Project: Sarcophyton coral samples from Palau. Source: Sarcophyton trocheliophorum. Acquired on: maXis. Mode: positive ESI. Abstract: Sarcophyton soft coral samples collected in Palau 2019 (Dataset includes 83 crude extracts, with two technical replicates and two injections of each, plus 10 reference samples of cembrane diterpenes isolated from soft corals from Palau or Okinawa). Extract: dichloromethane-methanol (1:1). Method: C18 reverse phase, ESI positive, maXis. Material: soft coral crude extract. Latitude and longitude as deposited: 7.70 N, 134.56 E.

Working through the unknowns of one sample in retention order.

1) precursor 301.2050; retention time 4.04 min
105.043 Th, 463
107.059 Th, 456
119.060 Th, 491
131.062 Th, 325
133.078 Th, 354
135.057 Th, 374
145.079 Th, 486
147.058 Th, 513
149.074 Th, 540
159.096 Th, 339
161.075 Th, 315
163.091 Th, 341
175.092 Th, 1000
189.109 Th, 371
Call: No confident formula. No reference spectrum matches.

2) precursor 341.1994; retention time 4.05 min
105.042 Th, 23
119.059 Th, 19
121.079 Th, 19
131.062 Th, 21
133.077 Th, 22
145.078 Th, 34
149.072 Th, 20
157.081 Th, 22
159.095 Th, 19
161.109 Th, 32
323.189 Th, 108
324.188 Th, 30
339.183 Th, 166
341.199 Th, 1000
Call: Mass differences fit H2O to 323.189. Candidate ion formulas, none certain: C17H30N2O3P+ (score 0.12, explains 59%). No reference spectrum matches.

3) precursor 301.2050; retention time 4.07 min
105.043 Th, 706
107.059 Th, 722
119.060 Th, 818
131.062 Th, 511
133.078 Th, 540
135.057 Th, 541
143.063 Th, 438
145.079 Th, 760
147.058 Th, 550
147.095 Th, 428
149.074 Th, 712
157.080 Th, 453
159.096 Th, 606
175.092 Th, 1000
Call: No confident formula. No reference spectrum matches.

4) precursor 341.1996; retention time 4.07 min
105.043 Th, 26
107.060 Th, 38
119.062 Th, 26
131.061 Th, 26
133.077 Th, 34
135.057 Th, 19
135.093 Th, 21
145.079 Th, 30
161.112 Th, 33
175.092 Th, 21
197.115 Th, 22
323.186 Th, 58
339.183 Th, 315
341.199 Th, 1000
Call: By mass alone: 107.060 C6H7N2+. Candidate ion formulas, none certain: C17H30N2O3P+ (score 0.22, explains 46%). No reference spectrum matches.

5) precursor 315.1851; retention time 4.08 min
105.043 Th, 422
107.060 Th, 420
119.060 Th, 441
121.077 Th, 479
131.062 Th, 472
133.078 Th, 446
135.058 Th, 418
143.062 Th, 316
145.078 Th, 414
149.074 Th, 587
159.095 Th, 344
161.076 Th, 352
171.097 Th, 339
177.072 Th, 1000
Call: By mass alone: 121.077 C7H9N2+, 119.060 C7H7N2+. No confident formula. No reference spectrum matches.

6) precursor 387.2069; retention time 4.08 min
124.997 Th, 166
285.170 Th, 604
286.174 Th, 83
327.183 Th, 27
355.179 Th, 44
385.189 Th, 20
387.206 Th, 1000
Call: Candidate ion formulas, none certain: C17H31N4O4S+ (score 0.10, explains 44%). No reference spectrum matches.

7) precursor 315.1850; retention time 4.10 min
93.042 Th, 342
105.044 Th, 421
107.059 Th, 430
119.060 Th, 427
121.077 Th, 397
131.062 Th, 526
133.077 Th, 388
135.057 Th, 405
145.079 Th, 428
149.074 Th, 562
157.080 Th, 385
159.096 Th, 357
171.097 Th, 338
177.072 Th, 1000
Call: By mass alone: 121.077 C7H9N2+, 119.060 C7H7N2+. No confident formula. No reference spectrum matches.

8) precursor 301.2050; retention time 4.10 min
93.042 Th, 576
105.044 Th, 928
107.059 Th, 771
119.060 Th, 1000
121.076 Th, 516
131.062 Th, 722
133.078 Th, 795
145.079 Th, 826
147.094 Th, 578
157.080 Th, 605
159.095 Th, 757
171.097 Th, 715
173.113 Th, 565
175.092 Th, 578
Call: No confident formula. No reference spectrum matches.

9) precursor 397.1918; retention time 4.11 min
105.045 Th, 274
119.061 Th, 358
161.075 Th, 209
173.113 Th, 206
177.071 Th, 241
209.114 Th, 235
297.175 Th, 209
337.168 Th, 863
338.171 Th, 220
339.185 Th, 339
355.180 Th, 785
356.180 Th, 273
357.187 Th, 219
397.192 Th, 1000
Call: Mass differences fit C2H2O to 355.180. No confident formula. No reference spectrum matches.

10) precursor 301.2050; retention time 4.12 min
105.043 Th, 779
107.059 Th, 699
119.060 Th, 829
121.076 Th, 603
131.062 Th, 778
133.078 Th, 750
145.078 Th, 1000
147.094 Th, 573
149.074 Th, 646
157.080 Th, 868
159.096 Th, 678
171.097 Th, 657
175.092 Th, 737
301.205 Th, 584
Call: No confident formula. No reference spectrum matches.

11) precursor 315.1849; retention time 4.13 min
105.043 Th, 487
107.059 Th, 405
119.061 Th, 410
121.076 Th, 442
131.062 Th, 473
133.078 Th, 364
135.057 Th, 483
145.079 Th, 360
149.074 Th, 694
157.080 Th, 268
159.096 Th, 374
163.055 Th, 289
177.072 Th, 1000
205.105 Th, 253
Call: By mass alone: 163.055 C13H7+, 121.076 C7H9N2+. No confident formula. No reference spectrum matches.

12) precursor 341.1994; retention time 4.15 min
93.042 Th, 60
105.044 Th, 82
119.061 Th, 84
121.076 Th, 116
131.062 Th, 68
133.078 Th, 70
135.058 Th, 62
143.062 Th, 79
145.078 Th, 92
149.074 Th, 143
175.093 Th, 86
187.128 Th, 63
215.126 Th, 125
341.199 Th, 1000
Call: By mass alone: 121.076 C7H9N2+. No confident formula. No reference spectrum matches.

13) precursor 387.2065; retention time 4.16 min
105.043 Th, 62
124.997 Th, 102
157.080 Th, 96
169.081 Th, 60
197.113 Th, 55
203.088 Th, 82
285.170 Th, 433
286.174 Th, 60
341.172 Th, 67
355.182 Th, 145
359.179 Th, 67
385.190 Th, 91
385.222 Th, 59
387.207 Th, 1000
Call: No confident formula. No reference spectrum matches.

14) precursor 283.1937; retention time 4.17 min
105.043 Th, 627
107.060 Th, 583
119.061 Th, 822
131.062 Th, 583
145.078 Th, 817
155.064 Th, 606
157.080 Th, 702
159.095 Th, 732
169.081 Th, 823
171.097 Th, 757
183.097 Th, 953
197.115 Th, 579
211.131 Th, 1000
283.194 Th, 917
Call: By mass alone: 119.061 C7H7N2+. No confident formula. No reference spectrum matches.

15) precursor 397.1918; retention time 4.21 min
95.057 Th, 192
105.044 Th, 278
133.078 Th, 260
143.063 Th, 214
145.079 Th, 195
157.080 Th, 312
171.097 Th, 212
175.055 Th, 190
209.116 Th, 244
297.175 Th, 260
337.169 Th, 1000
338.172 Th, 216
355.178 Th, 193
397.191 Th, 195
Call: No confident formula. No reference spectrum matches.
